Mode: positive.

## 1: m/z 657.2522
50-100%: [305.100 [C14H18NaO6+] / 375.142 [C18H24NaO7+] / 403.174 [C20H28NaO7+] / 541.188]
20-50%: [277.069 [C12H14NaO6+]]
5-20%: [149.024 [C8H5O3+] / 193.050 [C10H9O4+] / 376.152 / 541.105 / 542.191]
Assignment: C32H42NaO13+; most likely C32H42O13 as [M+Na]+. No structure assigned. (p = 0.81). Observed at 958 s.

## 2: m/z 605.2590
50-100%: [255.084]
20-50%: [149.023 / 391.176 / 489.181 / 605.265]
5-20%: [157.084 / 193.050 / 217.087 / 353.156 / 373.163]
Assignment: Ion formula probably C31H41O12+. This scan alone may not settle the call. Observed at 999 s.

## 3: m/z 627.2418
50-100%: [277.069 [C12H14NaO6+] / 375.142 [C18H24NaO7+]]
5-20%: [149.024 [C8H5O3+] / 278.071 / 293.140 / 373.161 / 376.146 / 511.170 / 541.169 [C26H30NaO11+ (C5H10O lost)]]
0-5%: [542.189]
Assignment: C31H40NaO12+; most likely C31H40O12 as [M+Na]+. No structure assigned. (p = 0.88). Observed at 988 s.

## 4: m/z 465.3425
50-100%: [57.033 [C3H5O+] / 115.075 [C6H11O2+]]
20-50%: [59.049 [C3H7O+] / 81.070 [C6H9+] / 99.080 [C6H11O+] / 157.122 [C9H17O2+]]
5-20%: [75.044 [C3H7O2+] / 97.065 [C6H9O+] / 101.096 [C6H13O+] / 117.092 [C6H13O2+]]
Assignment: C24H49O8+; most likely C24H48O8 as [M+H]+. No structure assigned. Class: Organooxygen compounds. (p = 0.88). Observed at 997 s.
Possible structures (probability): C=CCOCC(C)OCC(C)OCC(C)OCC(C)OCC(C)OCC(C)OCC(C)O as [M+H]+ (in silico), p=16% | PPG (8), CC(O)COC(C)COC(C)COC(C)COC(C)COC(C)COC(C)COC(C)CO as [M+H-H2O]+, p=10% | not listed, p=74%

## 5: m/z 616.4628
50-100%: [59.049 [C3H7O+] / 117.091 [C6H13O2+]]
5-20%: [97.065 [C6H9O+] / 115.076 [C6H11O2+] / 175.133 [C9H19O3+] / 184.074 / 482.374 / 500.386]
0-5%: [57.033 [C3H5O+] / 171.138 [C10H19O2+]]
Assignment: Likely PPG (10), CC(O)COC(C)COC(C)COC(C)COC(C)COC(C)COC(C)COC(C)COC(C)COC(C)CO (C30H62O11, [M+NH4]+). Class: Organooxygen compounds. (p = 0.79). Observed at 922 s.
Possible structures for C30H62O11 [M+NH4]+ (probability): PPG (10), CC(O)COC(C)COC(C)COC(C)COC(C)COC(C)COC(C)COC(C)COC(C)COC(C)CO, p=79% | CC(O)COC(C)COC(C)COC(C)COC(C)COCC(C)OCC(C)OCC(C)OCC(C)OCC(C)O, p=6% | not listed, p=15%

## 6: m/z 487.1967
50-100%: [149.023 [C8H5O3+]]
20-50%: [235.096 [C13H15O4+] / 236.150 / 444.275 / 445.285]
Assignment: Ion formula C26H31O9+; adduct and structure open. This scan alone may not settle the call. (p = 0.92). Observed at 1041 s.

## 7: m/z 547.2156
50-100%: [321.170 [C18H25O5+] / 547.215 [C26H36NaO11+ precursor]]
20-50%: [227.053 [C8H12NaO6+] / 253.107 [C13H17O5+]]
5-20%: [149.023 [C8H5O3+] / 167.034 [C8H7O4+] / 217.086 [C13H13O3+] / 322.174 / 461.142 [C21H26NaO10+ (C5H10O lost)]]
0-5%: [459.163 [C22H28NaO9+ (C4H8O2 lost)]]
Assignment: C26H36NaO11+; most likely C26H36O11 as [M+Na]+. No structure assigned. (p = 0.82). Observed at 913 s.

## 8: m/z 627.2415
50-100%: [511.174]
20-50%: [277.069 [C12H14NaO6+] / 512.178 / 541.187]
5-20%: [373.162 [C19H26NaO6+] / 375.142 [C18H24NaO7+] / 425.086 / 511.099 / 542.191]
0-5%: [305.102 [C16H17O6+]]
Assignment: C31H40NaO12+; most likely C31H40O12 as [M+Na]+. No structure assigned. This scan alone may not settle the call. (p = 0.91). Observed at 999 s.

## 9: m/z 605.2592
50-100%: [149.024 [C8H5O3+] / 193.050 [C10H9O4+] / 255.085 / 489.176 [C25H29O10+ (C6H12O2 lost)]]
20-50%: [217.086 [C13H13O3+] / 341.065 [C18H13O7+] / 353.158 / 391.174 / 403.174 / 605.260 [C31H41O12+ precursor]]
Assignment: C31H41O12+; most likely C31H40O12 as [M+H]+. No structure assigned. This scan alone may not settle the call. (p = 0.81). Observed at 992 s.

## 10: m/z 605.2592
50-100%: [149.024 [C8H5O3+]]
20-50%: [189.055 [C11H9O3+] / 193.050 [C10H9O4+] / 217.086 [C13H13O3+] / 341.066 [C18H13O7+]]
5-20%: [207.065 [C11H11O4+] / 255.086 [C12H15O6+] / 323.150 [C17H23O6+] / 385.092 [C20H17O8+] / 427.138 [C23H23O8+ (C8H18O4 lost)]]
Assignment: C31H41O12+; most likely C31H40O12 as [M+H]+. No structure assigned. (p = 0.88). Observed at 1003 s.

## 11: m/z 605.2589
50-100%: [149.024 [C8H5O3+] / 255.085 [C10H16NaO6+]]
20-50%: [193.050 [C10H9O4+] / 207.066 [C11H11O4+] / 217.087 [C13H13O3+] / 341.066 / 391.173 [C19H28NaO7+] / 489.175 [C23H30NaO10+ (C6H12O2 lost)] / 605.259 [C29H42NaO12+ precursor]]
5-20%: [189.055 [C11H9O3+]]
Assignment: C29H42NaO12+; most likely C29H42O12 as [M+Na]+. No structure assigned. This scan alone may not settle the call. (p = 0.78). Observed at 990 s.

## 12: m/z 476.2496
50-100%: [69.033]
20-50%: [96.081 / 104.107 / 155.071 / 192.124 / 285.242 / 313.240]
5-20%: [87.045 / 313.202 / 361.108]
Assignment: Tentative formulas, best first: C22H38NO10+ (79% of fragment height). Under C22H38NO10+: main product ions: 313.202 C17H29O5+, 285.242 C17H33O3+, 192.124 C8H18NO4+, 155.071 C8H11O3+, 87.045 C4H7O2+, 69.033 C4H5O+. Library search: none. Observed at 969 s.

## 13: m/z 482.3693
50-100%: [57.033 [C3H5O+] / 59.049 [C3H7O+] / 115.075 [C6H11O2+] / 157.123 [C9H17O2+]]
20-50%: [81.070 [C6H9+] / 99.080 [C6H11O+] / 117.091 [C6H13O2+]]
5-20%: [75.044 [C3H7O2+] / 97.065 [C6H9O+] / 101.096 [C6H13O+]]
Assignment: C24H52NO8+; most likely C24H48O8 as [M+NH4]+. No structure assigned. Class: Organooxygen compounds. (p = 0.89). Observed at 1014 s.
Possible structures for C24H48O8 [M+NH4]+ (probability): C=CCOCC(C)OCC(C)OCC(C)OCC(C)OCC(C)OCC(C)OCC(C)O (in silico), p=22% | not listed, p=78%

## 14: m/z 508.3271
50-100%: [104.107 [C5H14NO+]]
20-50%: [132.102 [C6H14NO2+]]
0-5%: [86.096 / 105.110]
Assignment: [M+H]+ of C28H45NO7; probably CCC=CCC=CCC=CCC=CCC=CCC(=O)OCC(O)COC(OCC[N+](C)(C)C)C(=O)[O-] or a near isomer. (p = 0.71). Observed at 917 s.
Possible structures for C28H45NO7 [M+H]+ (probability): CCC=CCC=CCC=CCC=CCC=CCC(=O)OCC(O)COC(OCC[N+](C)(C)C)C(=O)[O-], p=71% | not listed, p=29%

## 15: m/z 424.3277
50-100%: [57.033 [C3H5O+] / 115.075 [C6H11O2+] / 157.122 [C9H17O2+]]
20-50%: [59.049 [C3H7O+] / 99.080 [C6H11O+]]
5-20%: [75.044 [C3H7O2+] / 81.070 [C6H9+] / 97.065 [C6H9O+] / 117.091 [C6H13O2+]]
0-5%: [101.097]
Assignment: Tentatively C=CCOCC(C)OCC(C)OCC(C)OCC(C)OCC(C)OCC(C)O (C21H42O7, [M+NH4]+). (p = 0.62). Observed at 913 s.
Possible structures for C21H42O7 [M+NH4]+ (probability): C=CCOCC(C)OCC(C)OCC(C)OCC(C)OCC(C)OCC(C)O, p=62% | C=CCOC(C)COC(C)COC(C)COC(C)COC(C)COC(C)CO (in silico), p=3% | not listed, p=35%

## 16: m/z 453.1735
50-100%: [281.100 [C12H18NaO6+ (C8H12O4 lost)] / 367.137 [C16H24NaO8+ (C4H6O2 lost)]]
20-50%: [195.063 [C8H12NaO4+] / 453.174 [C20H30NaO10+ precursor]]
0-5%: [202.912]
Assignment: Tentatively CC1CC(=O)OC(C)CC(=O)OC(C)CC(=O)OC(C)CC(=O)OC(C)CC(=O)O1 (C20H30O10, [M+Na]+). (p = 0.51). Observed at 975 s.
Possible structures for C20H30O10 [M+Na]+ (probability): CC1CC(=O)OC(C)CC(=O)OC(C)CC(=O)OC(C)CC(=O)OC(C)CC(=O)O1, p=51% | CCC1OC(=O)C(CC)OC(=O)C(CC)OC(=O)C(CC)OC(=O)C(CC)OC1=O, p=4% | not listed, p=45%

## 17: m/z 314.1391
50-100%: [286.108 [C16H16NO4+ (C2H4 lost)]]
20-50%: [268.097 [C16H14NO3+ (C2H6O lost)]]
5-20%: [287.111]
0-5%: [269.101]
Assignment: Likely Coumarin 314, CCOC(=O)c1cc2cc3c4c(c2oc1=O)CCCN4CCC3 (C18H19NO4, [M+H]+). Class: Coumarins and derivatives. (p = 0.86). Observed at 935 s.
Possible structures for C18H19NO4 [M+H]+ (probability): Coumarin 314, CCOC(=O)c1cc2cc3c4c(c2oc1=O)CCCN4CCC3, p=86% | not listed, p=14%

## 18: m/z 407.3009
50-100%: [57.033 [C3H5O+] / 115.075 [C6H11O2+]]
20-50%: [59.049 [C3H7O+] / 99.080 [C6H11O+] / 157.122 [C9H17O2+]]
5-20%: [75.044 [C3H7O2+] / 81.070 [C6H9+] / 97.065 [C6H9O+] / 117.091 [C6H13O2+]]
0-5%: [69.070 [C5H9+]]
Assignment: Tentatively C=CCOCC(C)OCC(C)OCC(C)OCC(C)OCC(C)OCC(C)O (C21H42O7, [M+H]+). Class: Organooxygen compounds. (p = 0.55). Observed at 914 s.
Possible structures for C21H42O7 [M+H]+ (probability): C=CCOCC(C)OCC(C)OCC(C)OCC(C)OCC(C)OCC(C)O, p=55% | not listed, p=45%

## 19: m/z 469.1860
50-100%: [149.024 [C8H5O3+]]
20-50%: [217.086 [C13H13O3+]]
5-20%: [69.070 [C5H9+] / 150.027 / 235.097 [C13H15O4+] / 383.113 [C21H19O7+ (C5H10O lost)] / 401.124 [C21H21O8+ (C5H8 lost)]]
0-5%: [167.034 / 218.090]
Assignment: Ion formula probably C26H29O8+. (p = 0.58). Observed at 1043 s.

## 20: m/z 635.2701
50-100%: [149.024 [C8H5O3+]]
20-50%: [189.055 [C11H9O3+] / 193.050 [C10H9O4+] / 207.065 [C11H11O4+] / 255.086 [C12H15O6+] / 295.118 [C15H19O6+] / 323.149 [C17H23O6+]]
5-20%: [233.081 [C13H13O4+] / 341.066 [C18H13O7+] / 355.082 [C19H15O7+]]
Assignment: C32H43O13+; most likely C32H42O13 as [M+H]+. No structure assigned. Another ion of the same compound would help confirm this. (p = 0.76). Observed at 971 s.

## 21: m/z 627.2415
50-100%: [375.142 [C18H24NaO7+]]
20-50%: [277.069 [C12H14NaO6+]]
5-20%: [149.024 [C8H5O3+] / 278.071 / 323.150 [C17H23O6+] / 373.164 [C19H26NaO6+] / 376.146 / 511.159 [C25H28NaO10+ (C6H12O2 lost)] / 541.168 [C26H30NaO11+ (C5H10O lost)]]
0-5%: [193.050 [C10H9O4+]]
Assignment: C31H40NaO12+; most likely C31H40O12 as [M+Na]+. No structure assigned. (p = 0.89). Observed at 1003 s.

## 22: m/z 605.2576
50-100%: [391.173 [C19H28NaO7+] / 489.188]
20-50%: [255.085 [C10H16NaO6+] / 351.180 [C19H27O6+] / 373.090 [C17H18NaO8+]]
5-20%: [149.024 [C8H5O3+] / 207.065 [C11H11O4+] / 257.079 [C13H14NaO4+] / 403.173 [C20H28NaO7+] / 489.116]
Assignment: Ion formula probably C29H42NaO12+. (p = 0.64). Observed at 982 s.

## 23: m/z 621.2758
50-100%: [69.033 [C4H5O+]]
20-50%: [155.071 [C8H11O3+]]
5-20%: [87.044 [C4H7O2+] / 173.081 [C8H13O4+]]
0-5%: [105.055 [C4H9O3+] / 149.024 / 184.074]
Assignment: [M+H]+ of C28H44O15; a weak lead is CC(O)CC(=O)OC(C)CC(=O)OC(C)CC(=O)OC(C)CC(=O)OC(C)CC(=O)OC(C)CC(=O)OC(C)CC(=O)O or something close to it. Class: Carboxylic acids and derivatives. (p = 0.52). Observed at 954 s.
Possible structures for C28H44O15 [M+H]+ (probability): CC(O)CC(=O)OC(C)CC(=O)OC(C)CC(=O)OC(C)CC(=O)OC(C)CC(=O)OC(C)CC(=O)OC(C)CC(=O)O, p=44% | not listed, p=56%

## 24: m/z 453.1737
50-100%: [281.100 [C12H18NaO6+ (C8H12O4 lost)]]
20-50%: [195.063 [C8H12NaO4+] / 367.137 [C16H24NaO8+ (C4H6O2 lost)] / 453.175 [C20H30NaO10+ precursor]]
5-20%: [282.104 / 368.141]
Assignment: Tentatively CC1CC(=O)OC(C)CC(=O)OC(C)CC(=O)OC(C)CC(=O)OC(C)CC(=O)O1 (C20H30O10, [M+Na]+). Class: Carboxylic acids and derivatives. (p = 0.51). Observed at 966 s.
Possible structures for C20H30O10 [M+Na]+ (probability): CC1CC(=O)OC(C)CC(=O)OC(C)CC(=O)OC(C)CC(=O)OC(C)CC(=O)O1, p=51% | CCC1OC(=O)C(CC)OC(=O)C(CC)OC(=O)C(CC)OC(=O)C(CC)OC1=O, p=4% | not listed, p=45%

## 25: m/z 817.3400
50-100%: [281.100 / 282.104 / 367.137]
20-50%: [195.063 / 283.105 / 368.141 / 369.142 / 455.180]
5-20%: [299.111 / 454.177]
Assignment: Ion formula probably C36H56NaO19+. What was isolated is the M+2 isotope of that ion. (p = 0.62). Observed at 1019 s.

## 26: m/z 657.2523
50-100%: [277.069 [C12H14NaO6+] / 305.100 [C14H18NaO6+] / 375.143 [C18H24NaO7+] / 403.174 [C20H28NaO7+] / 541.187]
20-50%: [149.024 [C8H5O3+] / 193.050 [C10H9O4+]]
5-20%: [217.086 [C13H13O3+] / 376.153 / 541.102]
Assignment: C32H42NaO13+; most likely C32H42O13 as [M+Na]+. No structure assigned. (p = 0.81). Observed at 970 s.

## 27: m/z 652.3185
50-100%: [69.033 [C4H5O+]]
20-50%: [155.070 [C8H11O3+]]
5-20%: [87.044 [C4H7O2+] / 120.966]
0-5%: [395.110 / 557.862]
Assignment: C29H50NO15+; most likely C29H46O15 as [M+NH4]+. No structure assigned. Class: Carboxylic acids and derivatives. (p = 0.84). Observed at 1008 s.
Possible structures for C29H46O15 [M+NH4]+ (probability): COC(=O)CC(C)OC(=O)CC(C)OC(=O)CC(C)OC(=O)CC(C)OC(=O)CC(C)OC(=O)CC(C)OC(=O)CC(C)O (in silico), p=17% | not listed, p=83%

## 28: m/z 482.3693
50-100%: [57.033 [C3H5O+] / 115.076 [C6H11O2+] / 157.123 [C9H17O2+]]
20-50%: [59.049 [C3H7O+] / 81.070 [C6H9+] / 99.081 [C6H11O+]]
5-20%: [97.065 [C6H9O+] / 117.091 [C6H13O2+] / 184.074]
0-5%: [75.044 [C3H7O2+]]
Assignment: C24H52NO8+; most likely C24H48O8 as [M+NH4]+. No structure assigned. Class: Organooxygen compounds. (p = 0.88). Observed at 1005 s.
Possible structures for C24H48O8 [M+NH4]+ (probability): C=CCOCC(C)OCC(C)OCC(C)OCC(C)OCC(C)OCC(C)OCC(C)O (in silico), p=22% | not listed, p=78%

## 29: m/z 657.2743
50-100%: [281.100 [C12H18NaO6+] / 367.137 [C16H24NaO8+]]
20-50%: [195.063 [C8H12NaO4+] / 313.126 [C13H22NaO7+] / 399.163 [C17H28NaO9+] / 453.173 [C20H30NaO10+]]
5-20%: [227.089 [C9H16NaO5+] / 375.142 [C18H24NaO7+] / 485.199 [C21H34NaO11+ (C8H12O4 lost)] / 539.227]
Assignment: C29H46NaO15+; most likely C29H46O15 as [M+Na]+. No structure assigned. Class: Carboxylic acids and derivatives. This scan alone may not settle the call. (p = 0.85). Observed at 944 s.
Possible structures for C29H46O15 [M+Na]+ (probability): COC(=O)CC(C)OC(=O)CC(C)OC(=O)CC(C)OC(=O)CC(C)OC(=O)CC(C)OC(=O)CC(C)OC(=O)CC(C)O (in silico), p=15% | not listed, p=85%

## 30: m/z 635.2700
50-100%: [149.024 [C8H5O3+]]
20-50%: [189.055 [C11H9O3+] / 193.050 [C10H9O4+] / 207.065 [C11H11O4+] / 255.085 / 295.118 [C15H19O6+]]
5-20%: [323.149 [C17H23O6+] / 341.066 [C18H13O7+] / 385.092 [C20H17O8+] / 403.173]
Assignment: C32H43O13+; most likely C32H42O13 as [M+H]+. No structure assigned. Another ion of the same compound would help confirm this. (p = 0.76). Observed at 958 s.

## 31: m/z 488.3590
50-100%: [104.107 [C5H14NO+]]
20-50%: [132.102 [C6H14NO2+] / 488.359 [C26H50NO7+ precursor]]
5-20%: [178.108 [C7H16NO4+]]
0-5%: [86.096 [C5H12N+] / 105.110]
Assignment: [M+H]+ of C26H49NO7; probably CCCCCCC=CCCCCCCCC(=O)OCC(O)COC(OCC[N+](C)(C)C)C(=O)[O-] or a near isomer. (p = 0.77). Observed at 972 s.
Possible structures for C26H49NO7 [M+H]+ (probability): CCCCCCC=CCCCCCCCC(=O)OCC(O)COC(OCC[N+](C)(C)C)C(=O)[O-], p=77% | not listed, p=23%

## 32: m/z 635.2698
50-100%: [149.024 [C8H5O3+]]
20-50%: [189.055 [C11H9O3+] / 193.050 [C10H9O4+] / 207.065 [C11H11O4+] / 255.085 / 295.118 [C15H19O6+]]
5-20%: [323.149 [C17H23O6+] / 341.066 [C18H13O7+] / 403.173 / 519.185]
Assignment: C32H43O13+; most likely C32H42O13 as [M+H]+. No structure assigned. Another ion of the same compound would help confirm this. (p = 0.76). Observed at 957 s.

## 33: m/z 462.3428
50-100%: [104.107 [C5H14NO+]]
20-50%: [132.102 [C6H14NO2+] / 462.343 [C24H48NO7+ precursor]]
0-5%: [86.096 / 105.110]
Assignment: [M+H]+ of C24H47NO7; a weak lead is LDGCC 14:0, CCCCCCCCCCCCCC(=O)OCC(O)COC(OCC[N+](C)(C)C)C(=O)[O-] or something close to it. (p = 0.63). Observed at 974 s.
Possible structures for C24H47NO7 [M+H]+ (probability): LDGCC 14:0, CCCCCCCCCCCCCC(=O)OCC(O)COC(OCC[N+](C)(C)C)C(=O)[O-], p=63% | not listed, p=37%

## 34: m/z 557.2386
50-100%: [149.023 [C8H5O3+]]
20-50%: [193.050 [C10H9O4+] / 217.086 [C13H13O3+] / 253.107 [C13H17O5+] / 341.066 [C18H13O7+]]
5-20%: [69.070 [C5H9+] / 199.075 [C13H11O2+] / 261.113 [C15H17O4+] / 279.123 [C15H19O5+] / 385.093 [C20H17O8+ (C10H20O2 lost)]]
Assignment: Ion formula probably C30H37O10+. (p = 0.57). Observed at 1032 s.

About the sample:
Source given for the study: environmental samples
Acquired on: Q Exactive
Preparation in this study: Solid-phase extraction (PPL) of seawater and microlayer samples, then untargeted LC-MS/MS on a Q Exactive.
Material: total organic matter
Extract: solid-phase extraction (PPL)
Setting: seaspray mesocosm
Dataset: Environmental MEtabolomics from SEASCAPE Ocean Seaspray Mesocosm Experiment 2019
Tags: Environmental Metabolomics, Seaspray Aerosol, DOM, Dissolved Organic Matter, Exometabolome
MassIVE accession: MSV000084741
